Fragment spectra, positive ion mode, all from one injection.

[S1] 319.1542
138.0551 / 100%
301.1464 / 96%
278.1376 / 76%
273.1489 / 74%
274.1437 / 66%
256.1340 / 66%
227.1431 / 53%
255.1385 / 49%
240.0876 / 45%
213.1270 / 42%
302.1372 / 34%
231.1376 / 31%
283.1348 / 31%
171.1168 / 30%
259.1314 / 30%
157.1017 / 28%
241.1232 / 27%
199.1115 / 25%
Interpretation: Precursor loses CH2O2 to 273.1489, CH2O2 + H2O to 255.1385, C6H10O5 to 157.1017. Low-mass fragments fit 171.1168 C13H15+, 157.1017 C12H13+, 138.0551 C7H8NO2+. No formula scored well. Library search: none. Retention 4.9 min.

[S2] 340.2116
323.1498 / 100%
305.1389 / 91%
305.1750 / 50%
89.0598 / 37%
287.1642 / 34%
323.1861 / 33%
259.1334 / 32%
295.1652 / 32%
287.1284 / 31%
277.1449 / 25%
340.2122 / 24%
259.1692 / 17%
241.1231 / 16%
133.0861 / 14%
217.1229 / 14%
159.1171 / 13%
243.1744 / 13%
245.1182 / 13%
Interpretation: Ion C18H30NO5+, likely [M+NH4]+ of C18H26O5; structure open. (p = 0.96). Retention 4.9 min.
Peak assignments: 159.1171 C12H15+; 241.1231 C16H17O2+ (C2H13NO3 lost); 243.1744 C17H23O+ (CH7NO4 lost); 245.1182 C15H17O3+ (C3H13NO2 lost); 259.1334 C16H19O3+ (C2H11NO2 lost); 259.1692 C17H23O2+ (CH7NO3 lost); 287.1642 C18H23O3+ (2 H2O + NH3 lost); 305.1750 C18H25O4+ (H2O + NH3 lost); 323.1861 C18H27O5+ (NH3 lost); 340.2122 precursor

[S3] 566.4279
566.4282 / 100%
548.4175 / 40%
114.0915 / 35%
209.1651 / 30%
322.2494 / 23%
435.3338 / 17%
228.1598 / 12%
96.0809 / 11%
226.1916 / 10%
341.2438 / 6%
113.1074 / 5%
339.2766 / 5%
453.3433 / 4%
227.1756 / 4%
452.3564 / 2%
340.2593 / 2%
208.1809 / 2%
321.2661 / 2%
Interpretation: [M+H]+ of C30H55N5O5; best candidate, uncertain: O=C1CCCCCNC(=O)CCCCCNC(=O)CCCCCNC(=O)CCCCCNC(=O)CCCCCN1. (p = 0.58). Retention 4.9 min.
Chance of each structure for C30H55N5O5 [M+H]+: O=C1CCCCCNC(=O)CCCCCNC(=O)CCCCCNC(=O)CCCCCNC(=O)CCCCCN1 58%; other 42%
Peak assignments: 96.0809 C6H10N+; 113.1074 C6H13N2+; 114.0915 C6H12NO+; 208.1809 C12H22N3+; 209.1651 C12H21N2O+; 226.1916 C12H24N3O+; 227.1756 C12H23N2O2+; 228.1598 C12H22NO3+; 321.2661 C18H33N4O+; 322.2494 C18H32N3O2+; 339.2766 C18H35N4O2+; 340.2593 C18H34N3O3+; 341.2438 C18H33N2O4+; 435.3338 C24H43N4O3+; 453.3433 C24H45N4O4+; 548.4175 C30H54N5O4+ (H2O lost); 566.4282 precursor

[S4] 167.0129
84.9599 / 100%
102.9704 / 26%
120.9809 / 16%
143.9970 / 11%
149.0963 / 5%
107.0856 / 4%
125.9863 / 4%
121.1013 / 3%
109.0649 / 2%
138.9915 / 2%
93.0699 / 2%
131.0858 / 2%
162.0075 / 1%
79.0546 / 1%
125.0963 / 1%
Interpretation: Likely inorganic or metal-containing ion. (p = 0.80). Retention 4.9 min.

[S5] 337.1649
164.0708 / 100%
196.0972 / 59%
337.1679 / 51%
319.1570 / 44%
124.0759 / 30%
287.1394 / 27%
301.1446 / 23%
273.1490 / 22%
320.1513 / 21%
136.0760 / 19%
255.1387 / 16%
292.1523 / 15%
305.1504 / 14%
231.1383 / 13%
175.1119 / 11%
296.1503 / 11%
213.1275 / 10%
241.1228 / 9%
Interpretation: Precursor loses 2 H2O to 301.1446, CH2O2 + H2O to 273.1490, C6H10O5 to 175.1119. Low-mass fragments fit 136.0760 C8H10NO+, 124.0759 C7H10NO+. No formula scored well. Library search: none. Retention 4.9 min.

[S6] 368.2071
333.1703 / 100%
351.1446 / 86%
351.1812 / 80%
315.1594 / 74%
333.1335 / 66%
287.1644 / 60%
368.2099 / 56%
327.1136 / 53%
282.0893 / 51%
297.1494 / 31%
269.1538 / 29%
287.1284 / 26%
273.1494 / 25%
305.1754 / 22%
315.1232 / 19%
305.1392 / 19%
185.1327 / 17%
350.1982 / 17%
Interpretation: Precursor loses NH3 to 351.1812, H2O + NH3 to 333.1703. No formula scored well. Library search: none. Retention 4.9 min.

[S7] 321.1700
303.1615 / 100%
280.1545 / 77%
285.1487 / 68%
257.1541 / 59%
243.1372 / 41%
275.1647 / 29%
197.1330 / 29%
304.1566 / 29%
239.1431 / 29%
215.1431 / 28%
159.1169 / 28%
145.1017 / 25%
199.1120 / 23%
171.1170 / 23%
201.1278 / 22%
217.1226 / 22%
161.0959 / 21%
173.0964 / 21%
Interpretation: Precursor loses 2 H2O to 285.1487, CH2O2 to 275.1647, CH2O2 + H2O to 257.1541, C6H10O5 to 159.1169. Low-mass fragments fit 171.1170 C13H15+, 161.0959 C11H13O+, 159.1169 C12H15+, 145.1017 C11H13+. No formula scored well. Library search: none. Retention 4.9 min.

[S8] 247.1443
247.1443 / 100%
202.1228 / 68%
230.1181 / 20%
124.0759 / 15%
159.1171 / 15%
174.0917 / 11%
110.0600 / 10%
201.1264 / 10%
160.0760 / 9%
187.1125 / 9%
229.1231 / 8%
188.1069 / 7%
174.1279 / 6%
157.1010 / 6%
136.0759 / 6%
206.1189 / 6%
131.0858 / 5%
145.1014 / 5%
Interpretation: Ion formula C14H19N2O2+; adduct and structure open. A better scan would help confirm this. (p = 0.95). Retention 5.0 min.
Peak assignments: 110.0600 C6H8NO+; 124.0759 C7H10NO+; 131.0858 C10H11+; 136.0759 C8H10NO+; 145.1014 C11H13+; 157.1010 C12H13+ (C2H6N2O2 lost); 159.1171 C12H15+ (C2H4N2O2 lost); 160.0760 C10H10NO+ (C4H9NO lost); 174.0917 C11H12NO+ (C3H7NO lost); 174.1279 C12H16N+ (C2H3NO2 lost); 187.1125 C13H15O+ (CH4N2O lost); 188.1069 C12H14NO+ (C2H5NO lost); 202.1228 C13H16NO+ (CH3NO lost); 230.1181 C14H16NO2+ (NH3 lost); 247.1443 precursor

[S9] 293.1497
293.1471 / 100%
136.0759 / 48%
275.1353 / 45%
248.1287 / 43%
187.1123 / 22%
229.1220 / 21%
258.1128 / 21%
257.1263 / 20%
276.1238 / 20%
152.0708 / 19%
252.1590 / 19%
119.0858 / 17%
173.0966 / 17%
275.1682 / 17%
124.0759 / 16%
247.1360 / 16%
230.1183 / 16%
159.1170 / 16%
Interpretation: Precursor loses NH3 to 276.1238, H2O + NH3 to 258.1128, CH3NO to 248.1287. Low-mass fragments fit 159.1170 C12H15+, 152.0708 C8H10NO2+, 136.0759 C8H10NO+, 124.0759 C7H10NO+, 119.0858 C9H11+. No formula scored well. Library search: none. Retention 5.0 min.

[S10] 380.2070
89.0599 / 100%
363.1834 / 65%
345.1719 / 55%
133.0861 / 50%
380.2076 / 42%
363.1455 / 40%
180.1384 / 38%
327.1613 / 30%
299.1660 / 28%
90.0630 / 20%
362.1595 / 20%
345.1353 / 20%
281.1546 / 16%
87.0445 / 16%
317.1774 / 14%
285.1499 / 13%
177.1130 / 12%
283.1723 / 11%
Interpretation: Ion formula C20H30NO6+; adduct and structure open. Retention 5.0 min.

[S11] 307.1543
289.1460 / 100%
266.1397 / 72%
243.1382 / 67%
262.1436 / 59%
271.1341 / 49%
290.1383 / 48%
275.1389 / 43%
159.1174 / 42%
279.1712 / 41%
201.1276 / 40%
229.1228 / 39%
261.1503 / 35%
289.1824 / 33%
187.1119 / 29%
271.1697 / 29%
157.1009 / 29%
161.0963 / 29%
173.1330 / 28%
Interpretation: Precursor loses 2 H2O to 271.1341, CH2O2 + H2O to 243.1382, C6H10O4 to 161.0963. Low-mass fragments fit 173.1330 C13H17+, 159.1174 C12H15+, 157.1009 C12H13+. No formula scored well. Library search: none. Retention 5.0 min.

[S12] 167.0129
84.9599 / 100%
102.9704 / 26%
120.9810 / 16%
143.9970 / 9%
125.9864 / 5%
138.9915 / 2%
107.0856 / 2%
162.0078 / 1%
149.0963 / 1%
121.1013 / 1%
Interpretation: Likely inorganic or metal-containing ion. (p = 0.80). Retention 5.0 min.

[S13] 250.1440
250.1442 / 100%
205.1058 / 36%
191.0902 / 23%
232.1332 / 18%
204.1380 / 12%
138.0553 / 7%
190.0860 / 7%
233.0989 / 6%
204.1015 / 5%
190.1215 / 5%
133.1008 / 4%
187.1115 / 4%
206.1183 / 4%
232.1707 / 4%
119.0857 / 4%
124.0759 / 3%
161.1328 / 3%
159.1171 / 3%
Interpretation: Ion formula C14H20NO3+; adduct and structure open. Retention 5.0 min.

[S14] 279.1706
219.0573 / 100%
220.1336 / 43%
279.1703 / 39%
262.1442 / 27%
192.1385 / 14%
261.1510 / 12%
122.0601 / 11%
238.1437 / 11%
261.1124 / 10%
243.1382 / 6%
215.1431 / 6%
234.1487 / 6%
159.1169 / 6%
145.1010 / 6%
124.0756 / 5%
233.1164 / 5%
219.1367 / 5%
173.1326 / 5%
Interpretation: Ion formula C15H23N2O3+; adduct and structure open. Retention 5.0 min.

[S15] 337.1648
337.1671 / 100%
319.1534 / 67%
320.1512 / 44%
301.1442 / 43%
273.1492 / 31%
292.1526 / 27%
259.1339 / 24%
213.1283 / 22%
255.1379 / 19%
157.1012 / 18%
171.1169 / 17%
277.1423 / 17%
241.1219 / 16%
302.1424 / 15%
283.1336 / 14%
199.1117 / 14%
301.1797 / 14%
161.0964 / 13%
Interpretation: Precursor loses H2O to 319.1534, 2 H2O to 301.1442, CH2O2 + H2O to 273.1492, C6H12O6 to 157.1012. Low-mass fragments fit 171.1169 C13H15+, 157.1012 C12H13+. No formula scored well. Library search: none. Retention 5.0 min.

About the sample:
Source given for the study: environmental samples
MS platform: Q Exactive
Extract: solid phase extraction (PPL), methanol
Material: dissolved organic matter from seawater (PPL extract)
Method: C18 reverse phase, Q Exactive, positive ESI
Title: Lab ETNP 2017 and 2018
Keywords: DOM, marine metabolomes
